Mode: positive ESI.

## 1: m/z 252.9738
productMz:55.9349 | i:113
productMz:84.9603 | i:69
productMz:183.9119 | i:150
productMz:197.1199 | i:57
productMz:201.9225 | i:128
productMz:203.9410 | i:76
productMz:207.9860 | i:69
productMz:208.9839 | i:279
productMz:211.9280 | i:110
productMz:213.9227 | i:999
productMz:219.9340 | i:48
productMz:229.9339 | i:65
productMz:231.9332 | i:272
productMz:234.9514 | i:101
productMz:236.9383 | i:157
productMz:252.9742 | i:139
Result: Reads as inorganic or metal-containing ion. Retention 0.7 min.

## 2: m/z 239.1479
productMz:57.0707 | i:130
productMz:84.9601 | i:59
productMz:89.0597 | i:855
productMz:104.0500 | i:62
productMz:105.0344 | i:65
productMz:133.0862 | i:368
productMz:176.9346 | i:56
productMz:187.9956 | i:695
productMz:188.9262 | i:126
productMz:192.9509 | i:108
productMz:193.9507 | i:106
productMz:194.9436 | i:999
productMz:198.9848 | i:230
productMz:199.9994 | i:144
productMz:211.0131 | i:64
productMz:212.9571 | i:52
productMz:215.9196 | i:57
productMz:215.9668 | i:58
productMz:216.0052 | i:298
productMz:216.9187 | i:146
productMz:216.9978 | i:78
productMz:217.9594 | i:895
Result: The ion is C10H23O6+. A better scan would help confirm this. Some main peaks are unassigned, so the spectrum may be mixed. Retention 0.9 min.

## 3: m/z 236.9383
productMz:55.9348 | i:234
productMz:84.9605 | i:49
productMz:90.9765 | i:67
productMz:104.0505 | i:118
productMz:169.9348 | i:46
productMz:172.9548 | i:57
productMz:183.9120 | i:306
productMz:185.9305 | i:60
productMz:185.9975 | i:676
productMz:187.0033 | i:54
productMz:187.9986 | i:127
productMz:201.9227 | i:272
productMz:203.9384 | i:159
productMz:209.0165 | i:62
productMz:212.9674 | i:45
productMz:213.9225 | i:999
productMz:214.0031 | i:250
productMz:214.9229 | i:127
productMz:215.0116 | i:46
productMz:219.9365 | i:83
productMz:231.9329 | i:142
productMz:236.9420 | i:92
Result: Reads as inorganic or metal-containing ion. A better scan would help confirm this. Retention 0.8 min.

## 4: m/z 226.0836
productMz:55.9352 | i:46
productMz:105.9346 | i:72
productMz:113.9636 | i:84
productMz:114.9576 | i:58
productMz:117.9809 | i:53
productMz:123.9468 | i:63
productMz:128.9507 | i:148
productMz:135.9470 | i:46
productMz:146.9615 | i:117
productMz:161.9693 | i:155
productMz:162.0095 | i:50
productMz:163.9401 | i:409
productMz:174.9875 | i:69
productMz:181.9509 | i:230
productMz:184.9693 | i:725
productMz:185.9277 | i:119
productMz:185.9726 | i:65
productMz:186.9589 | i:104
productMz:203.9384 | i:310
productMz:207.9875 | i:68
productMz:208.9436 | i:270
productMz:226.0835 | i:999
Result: Reads as inorganic or metal-containing ion. Retention 0.8 min.

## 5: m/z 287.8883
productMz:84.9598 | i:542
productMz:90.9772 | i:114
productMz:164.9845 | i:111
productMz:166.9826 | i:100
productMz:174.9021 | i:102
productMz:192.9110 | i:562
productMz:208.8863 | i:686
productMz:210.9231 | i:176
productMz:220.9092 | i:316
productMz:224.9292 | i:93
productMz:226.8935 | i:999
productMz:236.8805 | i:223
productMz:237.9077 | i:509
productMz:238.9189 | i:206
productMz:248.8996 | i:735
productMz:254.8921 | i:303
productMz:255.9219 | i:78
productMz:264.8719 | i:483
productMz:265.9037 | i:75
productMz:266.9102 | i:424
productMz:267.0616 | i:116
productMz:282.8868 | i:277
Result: Reads as inorganic or metal-containing ion. Retention 0.7 min.

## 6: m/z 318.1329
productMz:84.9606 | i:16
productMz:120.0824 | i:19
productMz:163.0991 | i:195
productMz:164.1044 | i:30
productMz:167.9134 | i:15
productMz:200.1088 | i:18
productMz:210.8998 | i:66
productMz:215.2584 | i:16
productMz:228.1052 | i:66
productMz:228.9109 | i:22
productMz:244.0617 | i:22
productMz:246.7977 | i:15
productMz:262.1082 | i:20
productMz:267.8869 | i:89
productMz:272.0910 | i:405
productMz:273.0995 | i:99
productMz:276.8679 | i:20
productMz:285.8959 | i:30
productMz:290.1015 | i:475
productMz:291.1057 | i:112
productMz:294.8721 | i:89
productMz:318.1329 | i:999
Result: Neutral losses: C2H4 to 290.1015, C2H6O to 272.0910. Formula candidates: C17H20NO5+, score 0.81. Top candidate: [M+H]+ of C17H19NO5. If C17H20NO5+: assigned ions: 290.1015 C15H16NO5+, 272.0910 C15H14NO4+, 262.1082 C14H16NO4+, 244.0617 C13H10NO4+. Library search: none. Retention 0.6 min.

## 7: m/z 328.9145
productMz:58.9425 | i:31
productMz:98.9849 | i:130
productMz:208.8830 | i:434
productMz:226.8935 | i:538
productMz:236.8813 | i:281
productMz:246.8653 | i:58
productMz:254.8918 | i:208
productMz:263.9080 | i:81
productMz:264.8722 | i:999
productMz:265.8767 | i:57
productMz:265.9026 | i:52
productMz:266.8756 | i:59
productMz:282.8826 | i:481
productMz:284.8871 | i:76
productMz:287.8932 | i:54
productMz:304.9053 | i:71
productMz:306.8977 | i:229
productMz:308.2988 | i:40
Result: Reads as inorganic or metal-containing ion. Retention 0.9 min.

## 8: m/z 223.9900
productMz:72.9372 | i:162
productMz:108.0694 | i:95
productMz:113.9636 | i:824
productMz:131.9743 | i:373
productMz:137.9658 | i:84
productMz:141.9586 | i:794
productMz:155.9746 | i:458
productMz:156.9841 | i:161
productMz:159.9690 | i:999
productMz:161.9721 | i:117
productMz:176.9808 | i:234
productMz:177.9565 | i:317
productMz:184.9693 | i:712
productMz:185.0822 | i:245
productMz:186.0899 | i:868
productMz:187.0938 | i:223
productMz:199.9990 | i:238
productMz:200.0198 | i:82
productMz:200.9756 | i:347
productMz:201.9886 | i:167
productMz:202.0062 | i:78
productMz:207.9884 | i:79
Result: Reads as inorganic or metal-containing ion. Retention 0.7 min.

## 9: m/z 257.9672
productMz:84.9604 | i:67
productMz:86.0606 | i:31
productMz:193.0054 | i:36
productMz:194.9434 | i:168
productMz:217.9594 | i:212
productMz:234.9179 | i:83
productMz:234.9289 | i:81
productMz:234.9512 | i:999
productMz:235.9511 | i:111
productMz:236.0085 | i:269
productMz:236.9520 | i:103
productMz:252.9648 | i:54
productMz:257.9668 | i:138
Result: Reads as inorganic or metal-containing ion. Retention 0.7 min.

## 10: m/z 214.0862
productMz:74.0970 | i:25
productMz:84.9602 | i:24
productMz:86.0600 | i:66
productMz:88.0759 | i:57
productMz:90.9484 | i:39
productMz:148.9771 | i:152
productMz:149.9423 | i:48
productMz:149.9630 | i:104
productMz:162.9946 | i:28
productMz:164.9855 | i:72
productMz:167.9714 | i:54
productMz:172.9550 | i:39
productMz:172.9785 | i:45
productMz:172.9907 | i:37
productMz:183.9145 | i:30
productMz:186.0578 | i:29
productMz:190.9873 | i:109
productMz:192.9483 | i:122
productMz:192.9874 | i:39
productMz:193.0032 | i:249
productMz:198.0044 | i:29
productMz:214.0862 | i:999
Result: No formula scored well. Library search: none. Retention 0.8 min.

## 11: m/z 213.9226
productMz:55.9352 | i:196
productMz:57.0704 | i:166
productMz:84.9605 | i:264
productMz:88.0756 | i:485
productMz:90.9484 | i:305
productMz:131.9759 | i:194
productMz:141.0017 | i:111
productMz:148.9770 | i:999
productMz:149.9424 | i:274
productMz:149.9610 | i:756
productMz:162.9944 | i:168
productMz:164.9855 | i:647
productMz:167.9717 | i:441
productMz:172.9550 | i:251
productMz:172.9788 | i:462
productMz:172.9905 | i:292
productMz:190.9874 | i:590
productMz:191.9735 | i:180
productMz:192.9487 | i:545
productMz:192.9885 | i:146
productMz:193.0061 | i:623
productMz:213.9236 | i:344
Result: Reads as inorganic or metal-containing ion. Retention 0.7 min.

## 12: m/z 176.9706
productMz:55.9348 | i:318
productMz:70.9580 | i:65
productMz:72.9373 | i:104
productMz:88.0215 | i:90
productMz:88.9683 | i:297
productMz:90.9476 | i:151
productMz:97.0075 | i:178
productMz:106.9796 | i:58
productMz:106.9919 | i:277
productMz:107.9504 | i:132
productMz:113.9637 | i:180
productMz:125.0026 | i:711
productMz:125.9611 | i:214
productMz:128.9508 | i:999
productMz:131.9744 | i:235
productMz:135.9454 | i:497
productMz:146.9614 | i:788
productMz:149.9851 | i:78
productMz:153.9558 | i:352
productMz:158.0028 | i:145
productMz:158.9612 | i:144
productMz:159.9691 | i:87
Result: Reads as inorganic or metal-containing ion. Retention 0.9 min.

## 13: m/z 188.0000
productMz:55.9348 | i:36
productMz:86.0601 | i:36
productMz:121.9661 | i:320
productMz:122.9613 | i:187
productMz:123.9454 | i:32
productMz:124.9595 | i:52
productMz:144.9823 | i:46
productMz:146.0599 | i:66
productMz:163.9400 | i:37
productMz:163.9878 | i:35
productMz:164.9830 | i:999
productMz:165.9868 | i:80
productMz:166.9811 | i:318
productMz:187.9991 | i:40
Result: Reads as inorganic or metal-containing ion. Retention 0.8 min.

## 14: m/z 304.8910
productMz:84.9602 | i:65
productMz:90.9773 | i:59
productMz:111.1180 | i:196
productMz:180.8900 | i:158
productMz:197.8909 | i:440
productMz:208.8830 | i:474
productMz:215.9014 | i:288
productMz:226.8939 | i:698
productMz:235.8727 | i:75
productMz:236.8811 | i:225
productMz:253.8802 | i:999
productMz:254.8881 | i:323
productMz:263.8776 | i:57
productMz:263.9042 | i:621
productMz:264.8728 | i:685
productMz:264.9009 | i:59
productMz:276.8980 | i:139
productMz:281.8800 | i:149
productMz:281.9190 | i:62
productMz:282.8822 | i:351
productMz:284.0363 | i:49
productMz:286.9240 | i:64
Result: Reads as inorganic or metal-containing ion. Retention 0.8 min.

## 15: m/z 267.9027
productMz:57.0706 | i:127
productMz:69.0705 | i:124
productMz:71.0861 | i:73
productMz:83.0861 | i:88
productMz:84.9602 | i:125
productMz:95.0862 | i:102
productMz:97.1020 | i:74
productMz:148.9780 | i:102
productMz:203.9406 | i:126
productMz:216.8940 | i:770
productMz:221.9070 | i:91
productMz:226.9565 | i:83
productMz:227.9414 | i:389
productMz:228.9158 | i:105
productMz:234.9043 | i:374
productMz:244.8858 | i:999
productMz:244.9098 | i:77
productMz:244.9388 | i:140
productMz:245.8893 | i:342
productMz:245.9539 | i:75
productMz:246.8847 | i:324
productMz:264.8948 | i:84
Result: Reads as inorganic or metal-containing ion. Retention 0.7 min.

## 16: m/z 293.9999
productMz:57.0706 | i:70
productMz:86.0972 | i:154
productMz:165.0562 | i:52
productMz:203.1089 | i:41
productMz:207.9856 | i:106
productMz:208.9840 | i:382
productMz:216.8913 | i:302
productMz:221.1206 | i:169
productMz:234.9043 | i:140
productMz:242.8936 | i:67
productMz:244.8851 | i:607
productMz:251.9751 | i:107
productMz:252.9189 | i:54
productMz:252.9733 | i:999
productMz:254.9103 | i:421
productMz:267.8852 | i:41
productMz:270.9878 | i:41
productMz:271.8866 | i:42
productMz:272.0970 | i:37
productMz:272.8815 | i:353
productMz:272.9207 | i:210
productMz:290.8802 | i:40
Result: Reads as inorganic or metal-containing ion. Retention 1.0 min.

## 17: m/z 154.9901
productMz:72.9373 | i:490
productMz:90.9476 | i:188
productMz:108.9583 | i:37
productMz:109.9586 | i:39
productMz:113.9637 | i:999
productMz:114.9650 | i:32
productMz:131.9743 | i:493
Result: Reads as inorganic or metal-containing ion. Retention 0.8 min.

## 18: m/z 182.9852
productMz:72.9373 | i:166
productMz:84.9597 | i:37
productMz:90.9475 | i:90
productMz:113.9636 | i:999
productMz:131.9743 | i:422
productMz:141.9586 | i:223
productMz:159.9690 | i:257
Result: Reads as inorganic or metal-containing ion. Retention 0.7 min.

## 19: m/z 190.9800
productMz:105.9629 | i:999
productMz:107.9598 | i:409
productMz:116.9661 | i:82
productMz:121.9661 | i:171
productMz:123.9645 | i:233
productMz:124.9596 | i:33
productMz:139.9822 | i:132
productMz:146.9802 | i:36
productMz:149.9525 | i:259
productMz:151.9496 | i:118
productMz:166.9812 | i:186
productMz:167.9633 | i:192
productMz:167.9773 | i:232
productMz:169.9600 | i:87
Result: Reads as inorganic or metal-containing ion. Retention 0.9 min.

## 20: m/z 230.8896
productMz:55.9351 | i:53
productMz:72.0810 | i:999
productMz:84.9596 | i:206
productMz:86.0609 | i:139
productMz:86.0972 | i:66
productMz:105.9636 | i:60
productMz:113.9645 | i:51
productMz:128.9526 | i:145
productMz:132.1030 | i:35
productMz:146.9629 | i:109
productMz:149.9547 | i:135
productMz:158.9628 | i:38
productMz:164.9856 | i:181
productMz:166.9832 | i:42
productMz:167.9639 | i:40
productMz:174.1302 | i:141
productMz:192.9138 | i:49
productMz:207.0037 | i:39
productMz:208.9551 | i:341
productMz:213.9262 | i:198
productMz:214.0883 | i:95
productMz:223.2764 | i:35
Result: Best ion formula, uncertain: C4HBrNaO5+. Some main peaks are unassigned, so the spectrum may be mixed. Retention 0.9 min.

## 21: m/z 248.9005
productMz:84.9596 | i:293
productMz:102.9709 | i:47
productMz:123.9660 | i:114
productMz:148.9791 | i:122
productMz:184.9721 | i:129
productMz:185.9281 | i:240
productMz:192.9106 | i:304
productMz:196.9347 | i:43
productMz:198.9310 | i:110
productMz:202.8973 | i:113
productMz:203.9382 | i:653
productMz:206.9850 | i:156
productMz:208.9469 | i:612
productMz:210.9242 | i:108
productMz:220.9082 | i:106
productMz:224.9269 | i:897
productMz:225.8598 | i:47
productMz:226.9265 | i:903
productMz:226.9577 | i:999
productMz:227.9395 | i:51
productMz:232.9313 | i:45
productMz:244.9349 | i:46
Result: Reads as inorganic or metal-containing ion. Retention 0.8 min.

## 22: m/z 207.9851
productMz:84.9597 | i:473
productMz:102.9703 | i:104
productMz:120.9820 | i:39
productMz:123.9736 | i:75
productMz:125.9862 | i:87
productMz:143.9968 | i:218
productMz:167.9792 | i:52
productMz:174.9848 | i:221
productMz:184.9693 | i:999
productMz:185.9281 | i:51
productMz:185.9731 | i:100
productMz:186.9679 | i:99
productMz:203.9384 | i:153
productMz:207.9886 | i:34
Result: Reads as inorganic or metal-containing ion. Retention 0.8 min.

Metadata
Instrument: Q Exactive
Preparation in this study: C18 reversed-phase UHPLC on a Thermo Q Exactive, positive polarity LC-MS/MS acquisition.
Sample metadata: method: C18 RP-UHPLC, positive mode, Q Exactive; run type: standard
Dataset: ONR HumanStudy
